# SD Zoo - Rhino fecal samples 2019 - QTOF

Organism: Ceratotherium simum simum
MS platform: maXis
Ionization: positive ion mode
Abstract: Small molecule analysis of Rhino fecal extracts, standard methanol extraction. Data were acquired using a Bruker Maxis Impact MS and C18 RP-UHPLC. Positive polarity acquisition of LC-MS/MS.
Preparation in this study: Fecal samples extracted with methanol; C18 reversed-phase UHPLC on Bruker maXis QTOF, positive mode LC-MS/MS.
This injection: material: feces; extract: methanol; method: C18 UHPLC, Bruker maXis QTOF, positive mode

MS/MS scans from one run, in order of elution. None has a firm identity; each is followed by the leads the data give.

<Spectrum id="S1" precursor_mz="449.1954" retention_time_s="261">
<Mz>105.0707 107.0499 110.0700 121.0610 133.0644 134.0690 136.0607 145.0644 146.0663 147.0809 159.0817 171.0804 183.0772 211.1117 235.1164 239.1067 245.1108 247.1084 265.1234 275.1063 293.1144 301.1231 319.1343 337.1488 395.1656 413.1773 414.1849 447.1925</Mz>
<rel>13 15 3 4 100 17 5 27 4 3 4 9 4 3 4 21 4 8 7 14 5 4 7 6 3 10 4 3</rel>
<ion>"C8H9+" "C7H7O+" "" "" "C9H9O+" "" "" "C10H9O+" "" "" "C11H11O+" "C12H11O+" "" "" "" "C16H15O2+" "" "" "C18H17O2+ loss of C9H12O4" "C19H15O2+ loss of C8H14O4" "" "" "C21H19O3+ loss of C6H10O3" "" "" "C27H25O4+ loss of 2 H2O" "" ""</ion>
</Spectrum>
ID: Likely formula C27H28O6 ([M+H]+, ion C27H29O6+).

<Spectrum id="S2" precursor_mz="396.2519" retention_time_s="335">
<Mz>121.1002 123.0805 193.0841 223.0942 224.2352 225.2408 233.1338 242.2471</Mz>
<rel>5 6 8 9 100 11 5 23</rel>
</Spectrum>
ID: Tentative composition C18H39NO6P+. This scan alone may not settle the call.

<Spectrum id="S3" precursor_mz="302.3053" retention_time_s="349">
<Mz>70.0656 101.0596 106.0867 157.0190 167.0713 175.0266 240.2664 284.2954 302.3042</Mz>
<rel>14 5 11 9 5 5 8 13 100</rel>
<ion>"C4H8N+" "C5H9O2+" "C4H12NO2+ loss of C14H28" "" "" "" "" "C18H38NO+ loss of H2O" "C18H40NO2+ precursor"</ion>
</Spectrum>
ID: Likely formula C18H39NO2 ([M+H]+, ion C18H40NO2+).
Candidates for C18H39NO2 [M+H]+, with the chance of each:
  2,2'-(Tetradecylimino)diethanol, CCCCCCCCCCCCCCN(CCO)CCO, p=0.14
  other, p=0.86

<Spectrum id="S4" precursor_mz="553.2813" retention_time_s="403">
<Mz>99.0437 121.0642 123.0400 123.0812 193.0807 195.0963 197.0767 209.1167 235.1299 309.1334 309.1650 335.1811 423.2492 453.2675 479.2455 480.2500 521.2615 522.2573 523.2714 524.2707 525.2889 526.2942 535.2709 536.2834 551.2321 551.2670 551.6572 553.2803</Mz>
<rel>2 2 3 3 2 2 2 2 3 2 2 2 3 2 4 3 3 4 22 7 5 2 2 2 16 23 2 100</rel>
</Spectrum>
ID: Tentative composition C30H42NaO8+. This scan alone may not settle the call.

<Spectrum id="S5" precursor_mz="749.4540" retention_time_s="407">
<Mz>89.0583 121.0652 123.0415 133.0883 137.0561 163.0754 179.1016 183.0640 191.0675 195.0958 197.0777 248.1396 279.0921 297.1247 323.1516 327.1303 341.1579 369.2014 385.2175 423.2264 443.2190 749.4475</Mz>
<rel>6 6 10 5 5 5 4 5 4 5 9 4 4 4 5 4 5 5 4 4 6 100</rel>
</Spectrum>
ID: Tentative composition C34H69O17+. This scan alone may not settle the call.

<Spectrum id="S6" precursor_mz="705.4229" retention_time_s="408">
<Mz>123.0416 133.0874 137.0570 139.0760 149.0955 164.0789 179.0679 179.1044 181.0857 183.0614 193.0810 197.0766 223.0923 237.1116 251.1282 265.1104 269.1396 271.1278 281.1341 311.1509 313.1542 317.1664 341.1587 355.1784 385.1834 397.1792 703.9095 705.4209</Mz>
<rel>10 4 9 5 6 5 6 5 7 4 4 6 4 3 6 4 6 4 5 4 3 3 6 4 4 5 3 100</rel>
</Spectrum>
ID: Tentative composition C32H65O16+. This scan alone may not settle the call.

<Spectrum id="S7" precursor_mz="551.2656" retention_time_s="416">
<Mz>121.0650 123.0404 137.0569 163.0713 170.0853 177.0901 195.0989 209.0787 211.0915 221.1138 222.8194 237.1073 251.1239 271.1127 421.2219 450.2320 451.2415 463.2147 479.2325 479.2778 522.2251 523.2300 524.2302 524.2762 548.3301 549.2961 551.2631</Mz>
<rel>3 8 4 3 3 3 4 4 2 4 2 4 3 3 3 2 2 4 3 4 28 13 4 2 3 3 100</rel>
<ion>"" "" "" "C5H11N2O4+" "" "" "" "" "" "" "" "" "" "C20H15O+" "C24H29N4O3+ loss of C9H6O" "" "C30H31N2O2+ loss of C3H4N2O2" "C29H27N4O2+ loss of C4H8O2" "C31H31N2O3+ loss of C2H4N2O" "C31H35N4O+ loss of C2O3" "" "" "" "" "" "" "C33H35N4O4+ precursor"</ion>
</Spectrum>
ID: Tentative composition C33H35N4O4+. Likely class: Tetrapyrroles and derivatives. This scan alone may not settle the call.
Candidates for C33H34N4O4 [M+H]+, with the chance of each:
  CCCC1=C(C)c2cc3nc(cc4[nH]c(cc5[nH]c6c(c1n2)C(=O)OC(=O)c6c5C)C(CC)C4C)C(C(C)=O)=C3C, p=0.12
  CCC1=C(C)C2=NC1=CC1=NC3=C(C(=O)OC(=O)C3=C1C)C1=NC(=CC3=NC(=C2)C(CC)=C3C)C(C)C1CCCO (in silico), p=0.03
  other, p=0.85

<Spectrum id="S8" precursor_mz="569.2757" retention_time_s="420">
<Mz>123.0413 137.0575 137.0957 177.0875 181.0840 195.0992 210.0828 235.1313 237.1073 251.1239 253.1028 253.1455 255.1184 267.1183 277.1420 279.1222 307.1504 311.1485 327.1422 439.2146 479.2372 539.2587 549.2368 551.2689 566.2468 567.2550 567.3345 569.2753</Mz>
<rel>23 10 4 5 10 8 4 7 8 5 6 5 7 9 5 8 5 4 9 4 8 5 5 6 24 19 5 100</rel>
<ion>"" "" "C9H13O+" "" "" "" "" "" "" "" "C20H13+" "" "" "" "" "" "C24H19+" "C17H19N4O2+" "" "" "C31H31N2O3+ loss of C2H6N2O2" "" "" "C33H35N4O4+ loss of H2O" "" "" "" "C33H37N4O5+ precursor"</ion>
</Spectrum>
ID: Tentative composition C33H37N4O5+. This scan alone may not settle the call.

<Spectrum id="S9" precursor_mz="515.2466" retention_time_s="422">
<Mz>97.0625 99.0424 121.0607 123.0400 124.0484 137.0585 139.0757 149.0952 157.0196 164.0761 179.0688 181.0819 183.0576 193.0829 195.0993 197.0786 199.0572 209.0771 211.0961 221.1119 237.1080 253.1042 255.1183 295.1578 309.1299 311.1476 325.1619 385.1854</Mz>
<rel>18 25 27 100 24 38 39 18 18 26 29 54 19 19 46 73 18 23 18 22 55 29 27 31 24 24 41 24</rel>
<ion>"C4H10NaO+" "C3H8NaO2+" "" "" "" "" "C8H11O2+" "C10H13O+" "" "" "" "" "" "" "" "" "C7H12NaO5+" "" "C11H15O4+" "" "" "C11H18NaO5+" "" "" "C14H22NaO6+" "" "C15H26NaO6+ loss of C8H14O5" ""</ion>
</Spectrum>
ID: Tentative composition C23H40NaO11+. This scan alone may not settle the call.

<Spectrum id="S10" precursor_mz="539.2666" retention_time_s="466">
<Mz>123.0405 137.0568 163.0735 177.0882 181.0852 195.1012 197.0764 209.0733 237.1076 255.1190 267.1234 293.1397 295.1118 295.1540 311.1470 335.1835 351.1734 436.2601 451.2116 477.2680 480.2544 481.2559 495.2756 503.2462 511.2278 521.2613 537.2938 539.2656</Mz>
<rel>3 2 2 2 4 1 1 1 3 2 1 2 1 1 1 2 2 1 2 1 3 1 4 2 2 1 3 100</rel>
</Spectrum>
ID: Neutral losses: 2 H2O to 503.2462, CO2 to 495.2756. No confident formula. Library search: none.

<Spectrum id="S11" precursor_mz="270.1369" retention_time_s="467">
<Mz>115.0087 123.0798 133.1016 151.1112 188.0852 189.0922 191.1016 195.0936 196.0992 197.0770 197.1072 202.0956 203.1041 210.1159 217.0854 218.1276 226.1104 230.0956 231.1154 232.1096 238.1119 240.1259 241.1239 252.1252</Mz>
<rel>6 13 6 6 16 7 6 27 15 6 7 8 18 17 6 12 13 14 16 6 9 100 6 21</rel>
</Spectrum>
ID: Neutral losses: H2O to 252.1252, CH2O to 240.1259. Tentative formulas, best first: C13H21ClN3O+ (score 0.57, explains 57%). The first would be C13H20ClN3O as [M+H]+. Under C13H21ClN3O+: fragments: 252.1252 C13H19ClN3+, 240.1259 C12H19ClN3+, 238.1119 C12H17ClN3+, 226.1104 C11H17ClN3+, 188.0852 C9H15ClNO+, 151.1112 C10H15O+, 133.1016 C10H13+, 123.0798 C8H11O+. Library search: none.

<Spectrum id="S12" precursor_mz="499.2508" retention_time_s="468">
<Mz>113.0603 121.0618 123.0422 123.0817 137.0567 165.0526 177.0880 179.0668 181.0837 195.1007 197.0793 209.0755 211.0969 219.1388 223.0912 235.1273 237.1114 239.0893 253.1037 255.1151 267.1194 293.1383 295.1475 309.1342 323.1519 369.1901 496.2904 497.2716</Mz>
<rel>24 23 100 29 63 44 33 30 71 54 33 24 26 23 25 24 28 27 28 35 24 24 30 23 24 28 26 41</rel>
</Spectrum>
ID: Fragments with one fitting formula: 123.0817 C8H11O+. No confident formula. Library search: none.

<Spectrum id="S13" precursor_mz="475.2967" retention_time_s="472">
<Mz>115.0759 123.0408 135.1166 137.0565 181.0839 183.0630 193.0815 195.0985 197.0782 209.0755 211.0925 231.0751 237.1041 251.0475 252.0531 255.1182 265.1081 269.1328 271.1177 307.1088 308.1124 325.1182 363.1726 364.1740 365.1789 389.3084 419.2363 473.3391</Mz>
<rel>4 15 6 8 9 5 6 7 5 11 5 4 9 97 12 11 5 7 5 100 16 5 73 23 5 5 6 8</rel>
<ion>"" "" "C10H15+" "" "" "" "" "" "" "" "" "" "" "" "" "" "" "" "" "C16H20O4P+ loss of C12H24" "" "" "C20H28O4P+ loss of C8H16" "" "" "" "C24H36O4P+ loss of C4H8" ""</ion>
</Spectrum>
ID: Likely formula C28H43O4P ([M+H]+, ion C28H44O4P+).
Candidates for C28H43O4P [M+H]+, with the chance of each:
  bis(2,4-ditert-butylphenyl) hydrogen phosphate, CC(C)(C)c1ccc(OP(=O)(O)Oc2ccc(C(C)(C)C)cc2C(C)(C)C)c(C(C)(C)C)c1, p=0.44
  bis(2,6-ditert-butylphenyl) hydrogen phosphate, CC(C)(C)c1cccc(C(C)(C)C)c1OP(=O)(O)Oc1c(C(C)(C)C)cccc1C(C)(C)C, p=0.07
  bis(4-tert-butylphenyl) 2-ethylhexyl phosphate, CCCCC(CC)COP(=O)(Oc1ccc(C(C)(C)C)cc1)Oc1ccc(C(C)(C)C)cc1, p=0.04
  CC(C)(C)CC(C)(C)c1ccc(OP(=O)(O)Oc2ccc(C(C)(C)CC(C)(C)C)cc2)cc1, p=0.03
  other, p=0.42

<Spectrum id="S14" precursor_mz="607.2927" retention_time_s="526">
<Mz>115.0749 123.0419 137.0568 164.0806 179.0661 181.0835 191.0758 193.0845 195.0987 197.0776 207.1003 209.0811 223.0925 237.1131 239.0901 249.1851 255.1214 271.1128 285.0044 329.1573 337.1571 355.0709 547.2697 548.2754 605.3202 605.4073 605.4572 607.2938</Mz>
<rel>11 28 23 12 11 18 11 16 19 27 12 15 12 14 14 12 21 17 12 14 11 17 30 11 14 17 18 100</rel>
<ion>"C6H11O2+" "" "" "" "" "" "" "" "" "" "" "" "" "" "" "C16H25O2+" "" "C20H15O+" "" "" "" "C21H11N2O4+" "C34H35N4O3+ loss of C2H4O2" "" "" "" "" "C36H39N4O5+ precursor"</ion>
</Spectrum>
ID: Tentative composition C36H39N4O5+. This scan alone may not settle the call.

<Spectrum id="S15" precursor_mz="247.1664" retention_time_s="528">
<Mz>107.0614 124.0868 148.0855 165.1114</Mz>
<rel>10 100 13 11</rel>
<ion>"C6H7N2+ loss of C6H12N4" "C6H10N3+ loss of C6H9N3" "" ""</ion>
</Spectrum>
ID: Tentative composition C12H19N6+.

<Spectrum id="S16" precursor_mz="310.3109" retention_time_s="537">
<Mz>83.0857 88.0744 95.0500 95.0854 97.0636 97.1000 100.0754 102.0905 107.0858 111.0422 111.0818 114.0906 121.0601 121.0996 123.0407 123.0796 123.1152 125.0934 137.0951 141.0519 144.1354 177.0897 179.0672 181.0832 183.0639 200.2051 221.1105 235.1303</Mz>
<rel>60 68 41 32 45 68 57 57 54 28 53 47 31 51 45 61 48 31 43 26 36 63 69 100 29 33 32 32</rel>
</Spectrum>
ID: Tentative composition C20H40NO+. This scan alone may not settle the call.

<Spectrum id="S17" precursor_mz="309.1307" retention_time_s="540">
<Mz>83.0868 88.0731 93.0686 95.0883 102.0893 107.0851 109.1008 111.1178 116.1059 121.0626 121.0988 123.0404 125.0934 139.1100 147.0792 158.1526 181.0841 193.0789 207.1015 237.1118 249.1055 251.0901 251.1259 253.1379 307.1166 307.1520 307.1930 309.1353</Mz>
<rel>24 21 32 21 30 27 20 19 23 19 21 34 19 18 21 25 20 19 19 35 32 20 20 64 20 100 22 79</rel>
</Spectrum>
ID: Neutral losses: C6H10O5 to 147.0792. Fragments with one fitting formula: 111.1178 C8H15+, 83.0868 C6H11+. No confident formula. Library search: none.

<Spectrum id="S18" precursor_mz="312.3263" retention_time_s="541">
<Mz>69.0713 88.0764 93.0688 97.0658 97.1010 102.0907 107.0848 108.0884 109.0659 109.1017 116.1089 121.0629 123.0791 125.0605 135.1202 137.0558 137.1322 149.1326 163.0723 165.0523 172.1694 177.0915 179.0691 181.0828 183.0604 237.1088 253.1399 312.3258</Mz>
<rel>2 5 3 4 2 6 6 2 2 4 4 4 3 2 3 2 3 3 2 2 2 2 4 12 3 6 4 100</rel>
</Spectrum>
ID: Tentative composition C20H42NO+.

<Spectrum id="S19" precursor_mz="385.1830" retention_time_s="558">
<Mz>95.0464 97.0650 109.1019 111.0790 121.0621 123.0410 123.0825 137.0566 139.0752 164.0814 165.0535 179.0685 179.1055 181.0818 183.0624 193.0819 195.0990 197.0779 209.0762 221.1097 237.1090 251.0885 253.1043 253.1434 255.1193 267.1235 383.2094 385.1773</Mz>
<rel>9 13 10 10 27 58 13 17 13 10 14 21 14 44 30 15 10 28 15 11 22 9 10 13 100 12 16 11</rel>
<ion>"C4H8NaO+" "C6H9O+" "C8H13+" "C5H12NaO+" "" "" "" "" "C8H11O2+" "" "" "" "" "" "" "" "" "" "" "" "" "C11H16NaO5+ loss of C6H14O3" "C11H18NaO5+ loss of C6H12O3" "C14H21O4+ loss of C3H9NaO4" "" "" "" ""</ion>
</Spectrum>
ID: Tentative composition C17H30NaO8+.
